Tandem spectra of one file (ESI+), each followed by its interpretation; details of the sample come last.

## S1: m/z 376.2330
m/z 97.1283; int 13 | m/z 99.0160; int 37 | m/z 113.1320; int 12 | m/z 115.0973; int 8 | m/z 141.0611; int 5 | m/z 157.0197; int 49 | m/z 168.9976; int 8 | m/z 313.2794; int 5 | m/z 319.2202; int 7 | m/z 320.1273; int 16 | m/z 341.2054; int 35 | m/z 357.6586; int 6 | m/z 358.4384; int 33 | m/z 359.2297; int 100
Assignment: Ion formula probably C18H34NO7+. This scan alone may not settle the call. Observed at 299 s.

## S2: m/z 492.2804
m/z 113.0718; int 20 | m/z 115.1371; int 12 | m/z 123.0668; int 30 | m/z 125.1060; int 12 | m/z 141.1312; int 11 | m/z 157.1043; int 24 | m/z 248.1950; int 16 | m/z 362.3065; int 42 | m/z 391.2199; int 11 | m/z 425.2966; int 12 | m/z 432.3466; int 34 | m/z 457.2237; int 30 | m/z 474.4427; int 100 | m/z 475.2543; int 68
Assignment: Ion formula C23H42NO10+; adduct and structure open. This scan alone may not settle the call. Observed at 305 s.

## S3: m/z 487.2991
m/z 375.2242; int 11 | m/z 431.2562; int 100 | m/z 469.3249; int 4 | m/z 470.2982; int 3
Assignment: Ion formula C29H44O4P+; adduct and structure open. This scan alone may not settle the call. Some main peaks are unassigned, so the spectrum may be mixed. Observed at 307 s.

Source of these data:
Organism: Homo sapiens
MS platform: LTQ Velos ETD
Study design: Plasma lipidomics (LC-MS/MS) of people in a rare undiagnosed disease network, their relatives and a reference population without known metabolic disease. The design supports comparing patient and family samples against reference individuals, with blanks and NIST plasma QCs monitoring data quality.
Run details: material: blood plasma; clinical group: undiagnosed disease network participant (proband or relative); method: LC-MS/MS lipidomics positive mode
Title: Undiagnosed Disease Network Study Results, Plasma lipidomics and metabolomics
